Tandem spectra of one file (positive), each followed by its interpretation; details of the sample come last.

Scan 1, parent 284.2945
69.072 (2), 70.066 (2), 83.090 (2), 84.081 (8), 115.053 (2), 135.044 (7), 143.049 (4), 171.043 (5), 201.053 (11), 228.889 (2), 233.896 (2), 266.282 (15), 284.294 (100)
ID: Likely formula C18H37NO ([M+H]+, ion C18H38NO+). tR 586 s.

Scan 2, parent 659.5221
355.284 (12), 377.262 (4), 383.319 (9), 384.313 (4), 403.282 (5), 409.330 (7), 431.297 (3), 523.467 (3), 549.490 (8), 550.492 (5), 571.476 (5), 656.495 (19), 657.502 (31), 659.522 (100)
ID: Ion formula C39H72NaO6+; adduct and structure open. A better scan would help confirm this. tR 648 s.

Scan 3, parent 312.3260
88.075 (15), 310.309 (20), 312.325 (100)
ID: Likely formula C20H41NO ([M+H]+, ion C20H42NO+). tR 566 s.

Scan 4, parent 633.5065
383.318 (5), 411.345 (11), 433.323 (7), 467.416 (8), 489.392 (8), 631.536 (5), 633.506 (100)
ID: Likely formula C37H70O6 ([M+Na]+, ion C37H70NaO6+). tR 604 s.

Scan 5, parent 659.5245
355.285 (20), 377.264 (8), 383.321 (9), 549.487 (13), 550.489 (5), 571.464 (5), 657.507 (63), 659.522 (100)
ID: Ion formula C39H72NaO6+; adduct and structure open. A better scan would help confirm this. tR 646 s.

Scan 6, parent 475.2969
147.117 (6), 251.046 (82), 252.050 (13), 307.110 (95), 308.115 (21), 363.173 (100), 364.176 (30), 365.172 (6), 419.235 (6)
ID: Ion formula C28H44O4P+; adduct and structure open. A better scan would help confirm this. tR 500 s.

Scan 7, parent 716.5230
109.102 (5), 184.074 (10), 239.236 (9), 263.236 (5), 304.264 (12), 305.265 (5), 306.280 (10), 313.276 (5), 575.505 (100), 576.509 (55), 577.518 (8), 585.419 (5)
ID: Ion formula C39H75NO8P+; adduct and structure open. tR 564 s.

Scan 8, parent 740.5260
184.073 (13, C5H15NO4P+), 306.279 (100, C20H36NO+), 307.283 (24), 308.289 (4), 313.274 (5), 337.276 (48, C24H35N+•), 338.280 (14), 381.300 (43, C23H41O4+), 597.482 (8), 598.500 (7), 599.504 (14), 600.510 (12, C35H71NO4P+), 601.506 (4), 603.538 (12)
ID: Ion formula probably C41H75NO8P+. Likely class: Glycerophospholipids. (p = 0.79). tR 549 s.

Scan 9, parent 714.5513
233.226 (4), 245.226 (5, C18H29+), 250.253 (12, C17H32N+), 251.257 (3), 262.253 (100, C18H32N+), 263.256 (21), 264.263 (3), 272.258 (5, C16H34NO2+), 280.262 (13, C18H34NO+), 281.267 (4), 304.265 (7), 504.479 (6), 505.480 (2), 516.477 (24, C34H62NO2+), 517.481 (9), 518.491 (7, C34H64NO2+), 534.487 (16, C34H64NO3+), 535.491 (8), 575.504 (5), 576.503 (2), 696.538 (6, C40H74NO8+), 697.548 (3)
ID: Tentatively the lipid HexCer 34:2;O3 (C40H75NO9, [M+H]+). (p = 0.53). tR 598 s.

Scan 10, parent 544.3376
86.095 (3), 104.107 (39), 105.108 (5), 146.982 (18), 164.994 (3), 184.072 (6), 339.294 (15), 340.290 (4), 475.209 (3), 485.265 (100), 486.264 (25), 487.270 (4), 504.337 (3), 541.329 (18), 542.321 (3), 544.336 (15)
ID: Ion formula C26H52NNaO7P+; adduct and structure open. A better scan would help confirm this. tR 433 s.

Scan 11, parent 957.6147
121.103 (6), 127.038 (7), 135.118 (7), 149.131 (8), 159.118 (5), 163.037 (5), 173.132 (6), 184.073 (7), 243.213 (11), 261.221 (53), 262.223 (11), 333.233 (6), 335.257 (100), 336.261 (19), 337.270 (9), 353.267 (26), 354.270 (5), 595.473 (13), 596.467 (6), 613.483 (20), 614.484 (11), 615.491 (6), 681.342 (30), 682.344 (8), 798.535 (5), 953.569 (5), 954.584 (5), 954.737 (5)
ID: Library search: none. Formula: undetermined. By mass alone: 173.132 C13H17+, 149.131 C11H17+. tR 577 s.

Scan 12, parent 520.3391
86.094 (8), 104.106 (25, C5H14NO+), 124.999 (9, C2H6O4P+), 146.981 (8), 184.073 (100, C5H15NO4P+), 185.078 (9), 265.252 (7, C18H33O+), 313.269 (5), 339.297 (7), 502.330 (8), 520.339 (31, C26H51NO7P+ precursor)
ID: Likely formula C26H50NO7P ([M+H]+, ion C26H51NO7P+). Likely class: Glycerophospholipids. (p = 0.96). tR 418 s.

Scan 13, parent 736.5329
184.075 (8, C12H10NO+), 304.261 (3), 306.220 (3), 306.279 (97, C20H36NO+), 307.283 (13), 308.301 (4), 337.271 (6), 733.587 (2), 736.533 (100, C40H75NNaO9+ precursor)
ID: Tentatively the lipid HexCer 34:2;O3 (C40H75NO9, [M+Na]+). Another ion of the same compound would help confirm this. (p = 0.63). tR 598 s.

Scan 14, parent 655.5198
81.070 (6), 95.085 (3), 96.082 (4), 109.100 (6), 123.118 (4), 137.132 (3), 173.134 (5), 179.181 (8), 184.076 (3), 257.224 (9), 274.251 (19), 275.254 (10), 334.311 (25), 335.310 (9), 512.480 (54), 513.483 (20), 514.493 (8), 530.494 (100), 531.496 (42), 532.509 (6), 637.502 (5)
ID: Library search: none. Formula: undetermined. By mass alone: 109.100 C8H13+, 81.070 C6H9+. tR 593 s.

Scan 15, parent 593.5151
81.069 (2), 85.101 (2), 95.085 (8, C7H11+), 97.100 (2), 107.087 (3), 109.101 (5, C8H13+), 121.101 (3), 123.117 (6, C9H15+), 133.098 (2), 135.117 (3), 137.132 (3), 147.115 (3), 149.131 (4), 161.133 (4), 175.146 (2), 239.238 (7), 245.228 (9), 257.248 (3), 263.237 (12, C18H31O+), 313.274 (100, C19H37O3+), 314.277 (19), 315.279 (4), 337.273 (70, C21H37O3+), 338.277 (16), 339.283 (2), 575.503 (28, C37H67O4+), 576.503 (11), 577.511 (4)
ID: Ion formula probably C37H69O5+. tR 635 s.

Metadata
Source given for the study: food metagenome
Mass spectrometer: maXis
This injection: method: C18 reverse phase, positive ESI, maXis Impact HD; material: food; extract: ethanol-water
Project: GFOP - Food - Plate1-26;28
